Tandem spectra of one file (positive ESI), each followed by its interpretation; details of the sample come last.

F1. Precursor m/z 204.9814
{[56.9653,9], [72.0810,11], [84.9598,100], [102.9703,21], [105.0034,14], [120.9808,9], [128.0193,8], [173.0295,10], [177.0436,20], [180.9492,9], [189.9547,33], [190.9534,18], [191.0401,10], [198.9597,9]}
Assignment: No annotation. RT = 0.3 min

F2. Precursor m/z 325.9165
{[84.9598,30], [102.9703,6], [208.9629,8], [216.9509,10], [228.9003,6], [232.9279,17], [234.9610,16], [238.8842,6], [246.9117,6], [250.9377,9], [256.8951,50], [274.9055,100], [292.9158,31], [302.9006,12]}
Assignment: Likely inorganic or metal-containing ion. RT = 0.3 min

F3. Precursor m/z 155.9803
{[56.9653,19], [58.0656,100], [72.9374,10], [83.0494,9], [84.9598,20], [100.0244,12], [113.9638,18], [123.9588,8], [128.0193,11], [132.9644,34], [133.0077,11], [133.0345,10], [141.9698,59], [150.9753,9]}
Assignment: Likely inorganic or metal-containing ion. RT = 0.4 min

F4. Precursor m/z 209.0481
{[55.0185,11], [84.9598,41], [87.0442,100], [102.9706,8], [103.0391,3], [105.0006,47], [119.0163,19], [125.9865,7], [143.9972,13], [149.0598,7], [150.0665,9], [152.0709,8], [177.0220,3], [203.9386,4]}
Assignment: Tentative composition C7H13O5S+. The call may need more than this one scan. RT = 0.5 min.
Peak formulas, by exact mass: m/z 55.0185 C3H3O+ | m/z 87.0442 C4H7O2+ | m/z 105.0006 C3H5O2S+ | m/z 119.0163 C4H7O2S+
Chance of each structure for C7H12O5S [M+H]+: COC(=O)CCS(=O)CCC(=O)O (in silico) (14%) | not listed (86%)

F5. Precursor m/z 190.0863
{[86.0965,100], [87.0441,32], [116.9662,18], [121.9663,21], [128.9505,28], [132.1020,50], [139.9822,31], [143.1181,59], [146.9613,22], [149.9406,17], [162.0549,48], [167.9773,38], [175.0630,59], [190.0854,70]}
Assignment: Likely formula C11H11NO2 ([M+H]+, ion C11H12NO2+). Much of the strong signal is not assigned to this ion. RT = 0.5 min

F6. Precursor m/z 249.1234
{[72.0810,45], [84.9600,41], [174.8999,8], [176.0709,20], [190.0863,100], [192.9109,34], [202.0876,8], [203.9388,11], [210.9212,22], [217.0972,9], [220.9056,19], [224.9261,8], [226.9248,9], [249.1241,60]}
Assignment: Likely formula C13H16N2O3 ([M+H]+, ion C13H17N2O3+). RT = 0.6 min.
Peak formulas, by exact mass: m/z 72.0810 C4H10N+ | m/z 176.0709 C10H10NO2+ | m/z 190.0863 C11H12NO2+ | m/z 217.0972 C12H13N2O2+ | m/z 249.1241 precursor

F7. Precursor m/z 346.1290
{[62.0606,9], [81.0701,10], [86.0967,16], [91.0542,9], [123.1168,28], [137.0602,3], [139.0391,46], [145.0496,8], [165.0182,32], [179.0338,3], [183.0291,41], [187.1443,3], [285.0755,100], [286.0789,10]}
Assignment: Likely formula C18H19NO6 ([M+H]+, ion C18H20NO6+). Likely class: Flavonoids. RT = 2.0 min.
Peak formulas, by exact mass: m/z 62.0606 C2H8NO+ | m/z 81.0701 C6H9+ | m/z 86.0967 C5H12N+ | m/z 91.0542 C7H7+ | m/z 123.1168 C9H15+ | m/z 139.0391 C7H7O3+ | m/z 145.0496 C6H9O4+ | m/z 165.0182 C8H5O4+ | m/z 183.0291 C8H7O5+ | m/z 285.0755 C16H13O5+
Chance of each structure for C18H19NO6 [M+H]+: O=C1CC(c2ccc(O)cc2)Oc2cc(O)c(CNCCO)c(O)c21 (in silico) (19%) | not listed (81%)

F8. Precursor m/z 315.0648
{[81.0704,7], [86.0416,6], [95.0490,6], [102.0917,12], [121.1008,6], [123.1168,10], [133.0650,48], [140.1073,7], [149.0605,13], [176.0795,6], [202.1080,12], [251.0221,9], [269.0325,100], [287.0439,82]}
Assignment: Fragments with one fitting formula: 140.1073 C8H14NO+, 121.1008 C9H13+, 102.0917 C5H12NO+, 81.0704 C6H9+. RT = 2.2 min

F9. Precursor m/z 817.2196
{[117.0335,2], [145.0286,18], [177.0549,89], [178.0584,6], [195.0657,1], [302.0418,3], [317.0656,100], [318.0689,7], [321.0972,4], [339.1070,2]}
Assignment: [M+H]+ of C38H40O20; a weak lead is COc1cc(C=CC(=O)OCC2OC(OC3C(Oc4c(-c5ccc(O)c(OC)c5)oc5cc(O)cc(O)c5c4=O)OC(CO)C(O)C3O)C(O)C(O)C2O)ccc1O or something close to it. Likely class: Flavonoids. RT = 2.4 min.
Peak formulas, by exact mass: m/z 145.0286 C9H5O2+ | m/z 177.0549 C10H9O3+ | m/z 317.0656 C16H13O7+ | m/z 321.0972 C16H17O7+
Chance of each structure for C38H40O20 [M+H]+: COc1cc(C=CC(=O)OCC2OC(OC3C(Oc4c(-c5ccc(O)c(OC)c5)oc5cc(O)cc(O)c5c4=O)OC(CO)C(O)C3O)C(O)C(O)C2O)ccc1O (17%) | COc1cc(C=CC(=O)OCC2OC(Oc3c(-c4ccc(O)c(OC)c4)oc4cc(O)cc(O)c4c3=O)C(OC3OC(CO)C(O)C(O)C3O)C(O)C2O)ccc1O (in silico) (3%) | COc1cc(C=CC(=O)OCC2OC(Oc3c(-c4ccc(O)c(OC)c4)oc4cc(OC5OC(CO)C(O)C(O)C5O)cc(O)c4c3=O)C(O)C(O)C2O)ccc1O (in silico) (3%) | not listed (77%)

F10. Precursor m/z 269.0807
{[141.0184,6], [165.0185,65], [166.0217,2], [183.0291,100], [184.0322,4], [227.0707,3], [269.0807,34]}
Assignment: Tentative composition C16H13O4+. Much of the strong signal is not assigned to this ion. RT = 2.4 min

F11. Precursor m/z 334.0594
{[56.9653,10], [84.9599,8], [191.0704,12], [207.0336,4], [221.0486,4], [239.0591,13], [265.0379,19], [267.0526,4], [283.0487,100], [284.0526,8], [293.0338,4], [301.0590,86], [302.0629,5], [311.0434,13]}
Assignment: Likely metal adduct ion. RT = 2.5 min

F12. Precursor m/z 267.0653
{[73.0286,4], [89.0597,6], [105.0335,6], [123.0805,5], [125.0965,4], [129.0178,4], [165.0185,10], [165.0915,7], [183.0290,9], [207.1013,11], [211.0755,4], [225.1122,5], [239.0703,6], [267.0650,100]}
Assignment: Precursor loses CO to 239.0703. Fragments with one fitting formula: 125.0965 C8H13O+, 89.0597 C4H9O2+, 73.0286 C3H5O2+. Often a marker: 89.0597 (polyethylene glycol unit); isomers are possible. RT = 2.6 min

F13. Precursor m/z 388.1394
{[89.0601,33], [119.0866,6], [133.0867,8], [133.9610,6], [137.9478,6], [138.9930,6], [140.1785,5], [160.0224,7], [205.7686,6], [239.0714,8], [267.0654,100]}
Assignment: Tentative composition C20H22NO7+. RT = 2.6 min.
Peak formulas, by exact mass: m/z 89.0601 C4H9O2+ | m/z 119.0866 C9H11+ | m/z 133.0867 C6H13O3+ | m/z 239.0714 C15H11O3+ | m/z 267.0654 C16H11O4+

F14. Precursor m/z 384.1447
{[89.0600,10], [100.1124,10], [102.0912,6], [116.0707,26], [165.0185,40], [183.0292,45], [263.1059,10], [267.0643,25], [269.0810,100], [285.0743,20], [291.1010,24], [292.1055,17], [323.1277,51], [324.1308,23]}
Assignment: Tentative composition C21H22NO6+. RT = 2.7 min.
Peak formulas, by exact mass: m/z 100.1124 C6H14N+ | m/z 102.0912 C5H12NO+ | m/z 116.0707 C5H10NO2+ | m/z 165.0185 C8H5O4+ | m/z 183.0292 C8H7O5+ | m/z 263.1059 C18H15O2+ | m/z 267.0643 C16H11O4+ | m/z 269.0810 C16H13O4+ | m/z 291.1010 C19H15O3+ | m/z 323.1277 C20H19O4+

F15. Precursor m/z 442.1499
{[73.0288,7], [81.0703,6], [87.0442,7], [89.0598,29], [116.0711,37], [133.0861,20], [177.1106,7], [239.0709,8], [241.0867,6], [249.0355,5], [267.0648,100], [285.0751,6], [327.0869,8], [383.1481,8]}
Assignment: Fragments with one fitting formula: 133.0861 C6H13O3+, 116.0711 C5H10NO2+, 89.0598 C4H9O2+, 87.0442 C4H7O2+, 81.0703 C6H9+, 73.0288 C3H5O2+. Often a marker: 133.0861 (polyethylene glycol unit), 89.0598 (polyethylene glycol unit); isomers are possible. RT = 2.7 min

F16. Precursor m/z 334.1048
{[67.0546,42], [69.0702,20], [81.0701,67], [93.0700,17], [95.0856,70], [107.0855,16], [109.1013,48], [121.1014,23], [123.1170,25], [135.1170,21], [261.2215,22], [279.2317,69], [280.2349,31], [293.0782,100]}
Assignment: Fragments with one fitting formula: 135.1170 C10H15+, 123.1170 C9H15+, 121.1014 C9H13+, 109.1013 C8H13+, 107.0855 C8H11+, 95.0856 C7H11+, 93.0700 C7H9+, 81.0701 C6H9+, 69.0702 C5H9+, 67.0546 C5H7+. RT = 3.0 min

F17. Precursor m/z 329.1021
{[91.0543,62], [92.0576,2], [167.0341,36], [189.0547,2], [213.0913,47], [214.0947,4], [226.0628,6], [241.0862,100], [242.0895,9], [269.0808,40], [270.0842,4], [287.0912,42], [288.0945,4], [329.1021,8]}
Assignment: [M+H]+ of C18H16O6; a weak lead is Alpinone 3-acetate, COc1cc(O)c2c(c1)OC(c1ccccc1)C(OC(C)=O)C2=O or something close to it. Likely class: Flavonoids. RT = 3.2 min.
Peak formulas, by exact mass: m/z 91.0543 C7H7+ | m/z 167.0341 C8H7O4+ | m/z 213.0913 C14H13O2+ | m/z 241.0862 C15H13O3+ | m/z 269.0808 C16H13O4+ | m/z 287.0912 C16H15O5+ | m/z 329.1021 precursor
Chance of each structure for C18H16O6 [M+H]+: Alpinone 3-acetate, COc1cc(O)c2c(c1)OC(c1ccccc1)C(OC(C)=O)C2=O (41%) | not listed (59%)

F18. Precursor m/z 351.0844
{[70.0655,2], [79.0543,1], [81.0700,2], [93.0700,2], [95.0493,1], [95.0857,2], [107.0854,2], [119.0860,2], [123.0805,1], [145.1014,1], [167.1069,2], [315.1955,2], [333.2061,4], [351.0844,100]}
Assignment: Fragments with one fitting formula: 145.1014 C11H13+, 119.0860 C9H11+, 107.0854 C8H11+, 95.0857 C7H11+, 95.0493 C6H7O+, 93.0700 C7H9+, 81.0700 C6H9+, 79.0543 C6H7+, 70.0655 C4H8N+. Often a marker: 70.0655 (proline immonium); isomers are possible. RT = 3.2 min

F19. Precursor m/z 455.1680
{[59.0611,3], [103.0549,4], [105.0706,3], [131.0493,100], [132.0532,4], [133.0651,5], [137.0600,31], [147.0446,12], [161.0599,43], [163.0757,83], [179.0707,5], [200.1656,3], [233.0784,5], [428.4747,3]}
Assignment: Tentative composition C23H28NaO8+. A better scan would help confirm this. RT = 3.2 min.
Peak formulas, by exact mass: m/z 131.0493 C9H7O+ | m/z 133.0651 C9H9O+ | m/z 137.0600 C8H9O2+ | m/z 147.0446 C9H7O2+ | m/z 161.0599 C10H9O2+ | m/z 163.0757 C10H11O2+ | m/z 179.0707 C10H11O3+ | m/z 233.0784 C11H14NaO4+

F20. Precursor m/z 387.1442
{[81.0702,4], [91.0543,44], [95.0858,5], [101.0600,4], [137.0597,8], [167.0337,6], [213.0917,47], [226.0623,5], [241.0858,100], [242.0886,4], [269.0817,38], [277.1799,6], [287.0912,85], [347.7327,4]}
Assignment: Tentative composition C21H23O7+. RT = 3.3 min.
Peak formulas, by exact mass: m/z 91.0543 C7H7+ | m/z 95.0858 C7H11+ | m/z 101.0600 C5H9O2+ | m/z 137.0597 C8H9O2+ | m/z 167.0337 C8H7O4+ | m/z 213.0917 C14H13O2+ | m/z 241.0858 C15H13O3+ | m/z 269.0817 C16H13O4+ | m/z 287.0912 C16H15O5+

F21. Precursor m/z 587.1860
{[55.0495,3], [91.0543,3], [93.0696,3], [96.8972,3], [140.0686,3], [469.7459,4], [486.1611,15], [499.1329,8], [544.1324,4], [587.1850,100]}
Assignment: Fragments with one fitting formula: 93.0696 C7H9+, 91.0543 C7H7+. Often a marker: 91.0543 (benzyl or tropylium); isomers are possible. RT = 3.3 min

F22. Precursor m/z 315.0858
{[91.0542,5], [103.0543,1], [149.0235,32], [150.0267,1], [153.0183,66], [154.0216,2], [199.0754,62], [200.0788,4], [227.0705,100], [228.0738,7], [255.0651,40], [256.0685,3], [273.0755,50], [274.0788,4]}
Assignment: Likely CC(=O)OC1C(=O)c2c(O)cc(O)cc2OC1c1ccccc1 (C17H14O6, [M+H]+). Likely class: Flavonoids. RT = 3.6 min.
Peak formulas, by exact mass: m/z 91.0542 C7H7+ benzyl/tropylium | m/z 149.0235 C8H5O3+ | m/z 153.0183 C7H5O4+ | m/z 199.0754 C13H11O2+ | m/z 227.0705 C14H11O3+ | m/z 255.0651 C15H11O4+ from *C1C(=O)c2c(O)cc(O)cc2OC1c1ccccc1 | m/z 273.0755 C15H13O5+
Chance of each structure for C17H14O6 [M+H]+: CC(=O)OC1C(=O)c2c(O)cc(O)cc2OC1c1ccccc1 (86%) | not listed (14%)

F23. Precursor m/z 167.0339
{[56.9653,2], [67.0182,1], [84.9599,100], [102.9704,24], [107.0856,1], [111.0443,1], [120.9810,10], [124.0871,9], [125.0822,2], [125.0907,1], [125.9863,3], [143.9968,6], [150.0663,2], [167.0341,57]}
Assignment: Reads as calcium adduct ion (CaC3H10N3ONa+). RT = 3.6 min

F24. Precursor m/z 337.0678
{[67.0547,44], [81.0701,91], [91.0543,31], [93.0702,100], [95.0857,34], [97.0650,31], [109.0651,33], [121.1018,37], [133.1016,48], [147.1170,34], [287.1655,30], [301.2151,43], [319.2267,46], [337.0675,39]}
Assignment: Tentative composition C17H14NaO6+. RT = 3.6 min.
Peak formulas, by exact mass: m/z 67.0547 C5H7+ | m/z 81.0701 C6H9+ | m/z 91.0543 C7H7+ | m/z 93.0702 C7H9+ | m/z 97.0650 C6H9O+ | m/z 109.0651 C7H9O+ | m/z 337.0675 precursor

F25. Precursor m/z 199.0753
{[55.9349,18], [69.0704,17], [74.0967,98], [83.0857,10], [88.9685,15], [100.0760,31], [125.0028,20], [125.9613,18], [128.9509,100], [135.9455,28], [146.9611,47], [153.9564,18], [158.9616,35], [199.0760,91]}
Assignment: Fragments with one fitting formula: 74.0967 C4H12N+, 69.0704 C5H9+. RT = 3.6 min

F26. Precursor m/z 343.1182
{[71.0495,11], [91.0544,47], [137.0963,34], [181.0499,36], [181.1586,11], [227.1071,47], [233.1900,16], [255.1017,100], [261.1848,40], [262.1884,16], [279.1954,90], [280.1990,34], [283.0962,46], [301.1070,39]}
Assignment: Tentative composition C19H19O6+. RT = 3.7 min.
Peak formulas, by exact mass: m/z 71.0495 C4H7O+ | m/z 91.0544 C7H7+ | m/z 137.0963 C9H13O+ | m/z 181.0499 C9H9O4+ | m/z 227.1071 C15H15O2+ | m/z 255.1017 C16H15O3+ | m/z 283.0962 C17H15O4+ | m/z 301.1070 C17H17O5+

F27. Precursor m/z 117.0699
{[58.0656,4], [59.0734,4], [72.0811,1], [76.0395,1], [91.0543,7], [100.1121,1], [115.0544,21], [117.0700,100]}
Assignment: Composition C9H9+; not identified further. RT = 3.8 min

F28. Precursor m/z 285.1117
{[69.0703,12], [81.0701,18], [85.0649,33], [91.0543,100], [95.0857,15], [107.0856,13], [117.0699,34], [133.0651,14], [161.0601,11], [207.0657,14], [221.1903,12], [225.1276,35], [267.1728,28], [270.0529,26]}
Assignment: Tentative composition C17H17O4+. RT = 3.8 min.
Peak formulas, by exact mass: m/z 69.0703 C5H9+ | m/z 81.0701 C6H9+ | m/z 85.0649 C5H9O+ | m/z 91.0543 C7H7+ | m/z 95.0857 C7H11+ | m/z 107.0856 C8H11+ | m/z 117.0699 C9H9+ | m/z 133.0651 C9H9O+ | m/z 161.0601 C10H9O2+ | m/z 207.0657 C11H11O4+

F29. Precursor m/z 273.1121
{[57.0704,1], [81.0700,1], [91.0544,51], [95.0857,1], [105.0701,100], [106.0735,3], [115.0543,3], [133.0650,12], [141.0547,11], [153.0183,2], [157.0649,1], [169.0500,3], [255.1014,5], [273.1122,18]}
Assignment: Likely formula C16H16O4 ([M+H]+, ion C16H17O4+). Likely class: Linear 1,3-diarylpropanoids. RT = 4.0 min.
Peak formulas, by exact mass: m/z 91.0544 C7H7+ | m/z 105.0701 C8H9+ | m/z 133.0650 C9H9O+ | m/z 141.0547 C7H9O3+ | m/z 255.1014 C16H15O3+ | m/z 273.1122 precursor
Chance of each structure for C16H16O4 [M+H]+: 2',6'-dihydroxy-4'-methoxydihydrochalcone, COc1cc(O)c(C(=O)CCc2ccccc2)c(O)c1 (30%) | not listed (70%)

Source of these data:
Source given for the study: environmental samples
Mass spectrometer: Q Exactive
Preparation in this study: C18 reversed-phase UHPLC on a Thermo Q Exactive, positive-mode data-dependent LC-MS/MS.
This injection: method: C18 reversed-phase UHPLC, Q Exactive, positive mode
Project: EMP 500 Metabolomics
Keywords: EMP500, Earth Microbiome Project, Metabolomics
